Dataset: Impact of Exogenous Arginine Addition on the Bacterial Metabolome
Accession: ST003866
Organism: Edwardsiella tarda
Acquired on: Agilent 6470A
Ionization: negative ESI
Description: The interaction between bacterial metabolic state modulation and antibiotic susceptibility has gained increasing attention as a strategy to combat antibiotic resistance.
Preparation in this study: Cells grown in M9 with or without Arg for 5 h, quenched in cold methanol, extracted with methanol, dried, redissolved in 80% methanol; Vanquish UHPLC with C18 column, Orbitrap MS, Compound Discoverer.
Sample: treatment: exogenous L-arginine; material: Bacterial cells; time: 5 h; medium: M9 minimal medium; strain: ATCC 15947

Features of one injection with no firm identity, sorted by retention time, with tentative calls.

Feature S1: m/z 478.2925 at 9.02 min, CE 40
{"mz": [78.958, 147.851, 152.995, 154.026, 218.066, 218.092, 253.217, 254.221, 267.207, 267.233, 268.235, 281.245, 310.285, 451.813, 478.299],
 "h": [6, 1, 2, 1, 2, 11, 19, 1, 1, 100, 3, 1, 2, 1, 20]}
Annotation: C23H45NO7P-; most likely C23H46NO7P as [M-H]-. No structure assigned. Class: Glycerophospholipids. Estimated probability 0.79.
Possible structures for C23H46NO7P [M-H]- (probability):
  13% CCCCCCCC=CCCCCCCCC(=O)OCC(O)COP(=O)(O)OCCNC (in silico)
  3% CCCCCCC1CC1CCCCCCCC(=O)OCC(O)COP(=O)(O)OCCNC (in silico)
  84% other
Peak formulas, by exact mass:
  78.958: O3P-
  218.092: C9H17NO3P-
  253.217: C16H29O2-
  267.233: C17H31O2-

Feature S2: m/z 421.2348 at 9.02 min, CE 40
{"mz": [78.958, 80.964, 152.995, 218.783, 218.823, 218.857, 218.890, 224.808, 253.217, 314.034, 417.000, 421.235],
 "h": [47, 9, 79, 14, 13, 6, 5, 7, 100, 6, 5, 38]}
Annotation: Tentatively the lipid LPA 17:1 (C20H39O7P, [M-H]-). Estimated probability 0.54.
Peak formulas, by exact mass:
  78.958: O3P-
  152.995: C3H6O5P-
  253.217: C16H29O2-
  421.235: C20H38O7P- (precursor)

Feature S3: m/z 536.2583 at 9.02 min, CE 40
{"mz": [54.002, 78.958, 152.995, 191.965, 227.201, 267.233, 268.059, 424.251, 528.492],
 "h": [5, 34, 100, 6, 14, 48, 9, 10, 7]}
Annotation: Probably PS 18:1, C24H44NO10P, as [M-H]-. Estimated probability 0.87.
Peak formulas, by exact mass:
  78.958: O3P-
  152.995: C3H6O5P-
  227.201: C14H27O2-
  267.233: C17H31O2-

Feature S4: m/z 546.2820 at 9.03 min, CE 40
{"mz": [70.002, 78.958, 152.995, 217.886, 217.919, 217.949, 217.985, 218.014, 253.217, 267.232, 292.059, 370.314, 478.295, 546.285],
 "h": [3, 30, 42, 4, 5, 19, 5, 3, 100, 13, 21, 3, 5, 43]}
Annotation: Ranked ion formulas (unconfirmed): C26H45NO9P- (score 0.78, explains 84%). Top candidate: [M-H]- of C26H46NO9P. If C26H45NO9P-: main product ions: 267.232 C17H31O2-, 253.217 C16H29O2-, 217.985 C6H5NO6P-, 152.995 C3H6O5P-, 78.958 O3P-.

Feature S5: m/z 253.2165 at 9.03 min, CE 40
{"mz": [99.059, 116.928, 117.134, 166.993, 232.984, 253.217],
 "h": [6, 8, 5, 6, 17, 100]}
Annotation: Best ion formula, uncertain: C16H29O2-. This scan alone may not settle the call.

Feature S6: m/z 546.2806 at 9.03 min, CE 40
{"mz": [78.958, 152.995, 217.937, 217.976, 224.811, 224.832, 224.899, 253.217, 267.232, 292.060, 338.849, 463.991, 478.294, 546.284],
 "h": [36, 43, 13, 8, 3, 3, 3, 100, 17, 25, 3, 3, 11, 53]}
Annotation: Ranked ion formulas (unconfirmed): C26H45NO9P- (score 0.60, explains 75%). Top candidate: [M-H]- of C26H46NO9P. If C26H45NO9P-: fragments: 267.232 C17H31O2-, 253.217 C16H29O2-, 152.995 C3H6O5P-, 78.958 O3P-.

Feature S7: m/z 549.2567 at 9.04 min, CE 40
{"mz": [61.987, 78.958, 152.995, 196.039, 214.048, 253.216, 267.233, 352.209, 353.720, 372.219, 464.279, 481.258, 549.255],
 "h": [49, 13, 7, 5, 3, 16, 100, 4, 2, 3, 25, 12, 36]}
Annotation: Ranked ion formulas (unconfirmed): C24H42N2O10P- (score 0.13, explains 96%).

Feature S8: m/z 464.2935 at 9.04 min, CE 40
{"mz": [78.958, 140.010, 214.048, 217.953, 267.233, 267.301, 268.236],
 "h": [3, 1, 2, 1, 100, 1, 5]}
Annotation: Ranked ion formulas (unconfirmed): C26H43NO4P- (score 0.19, explains 94%). The spectrum may be mixed.

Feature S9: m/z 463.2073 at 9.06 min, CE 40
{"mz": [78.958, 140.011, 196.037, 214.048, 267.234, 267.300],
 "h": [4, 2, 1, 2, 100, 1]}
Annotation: Unknown. The spectrum may be mixed.

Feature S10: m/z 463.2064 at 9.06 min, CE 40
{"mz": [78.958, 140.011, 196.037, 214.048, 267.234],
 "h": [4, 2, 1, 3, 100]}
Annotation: No annotation. The spectrum may be mixed.

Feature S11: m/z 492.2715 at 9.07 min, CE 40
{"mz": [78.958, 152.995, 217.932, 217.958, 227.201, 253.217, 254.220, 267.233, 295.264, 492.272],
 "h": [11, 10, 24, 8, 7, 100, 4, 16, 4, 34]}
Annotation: Probably PE 18:1, C23H44NO8P, as [M-H]-. Estimated probability 0.87.
Peak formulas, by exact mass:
  78.958: O3P-
  152.995: C3H6O5P-
  227.201: C14H27O2-
  253.217: C16H29O2-
  267.233: C17H31O2-
  492.272: C23H43NO8P- (precursor)

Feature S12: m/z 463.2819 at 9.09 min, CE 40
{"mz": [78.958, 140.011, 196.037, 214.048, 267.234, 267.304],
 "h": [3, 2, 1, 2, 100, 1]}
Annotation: C23H44O7P-; most likely C23H45O7P as [M-H]-. No structure assigned. The spectrum may be mixed.

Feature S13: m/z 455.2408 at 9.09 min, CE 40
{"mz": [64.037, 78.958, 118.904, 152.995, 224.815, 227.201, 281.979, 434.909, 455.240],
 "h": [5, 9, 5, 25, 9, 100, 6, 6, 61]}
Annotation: Tentatively the lipid LPG 14:0 (C20H41O9P, [M-H]-). Estimated probability 0.88.
Peak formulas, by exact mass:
  78.958: O3P-
  152.995: C3H6O5P-
  227.201: C14H27O2-
  455.240: C20H40O9P- (precursor)

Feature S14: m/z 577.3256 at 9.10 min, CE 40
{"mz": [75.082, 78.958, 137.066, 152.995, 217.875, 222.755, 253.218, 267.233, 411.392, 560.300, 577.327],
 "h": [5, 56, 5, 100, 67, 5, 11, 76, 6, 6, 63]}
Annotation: Best ion formula, uncertain: C27H50N2O9P-. Class: Glycerophospholipids. Estimated probability 0.81.
Peak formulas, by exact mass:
  75.082: C4H11O-
  78.958: O3P-
  253.218: C16H29O2-
  267.233: C17H31O2-
  560.300: C27H47NO9P- (NH3 lost)
  577.327: C27H50N2O9P- (precursor)

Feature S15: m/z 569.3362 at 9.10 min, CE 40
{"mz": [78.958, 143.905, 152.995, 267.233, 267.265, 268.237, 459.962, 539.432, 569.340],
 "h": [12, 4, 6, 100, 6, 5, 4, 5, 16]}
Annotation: Ranked ion formulas (unconfirmed): C27H55O8P2- (score 0.51, explains 77%). Top candidate: [M-H]- of C27H56O8P2. If C27H55O8P2-: fragment formulas: 267.265 C18H35O-, 152.995 C3H6O5P-, 78.958 O3P-.
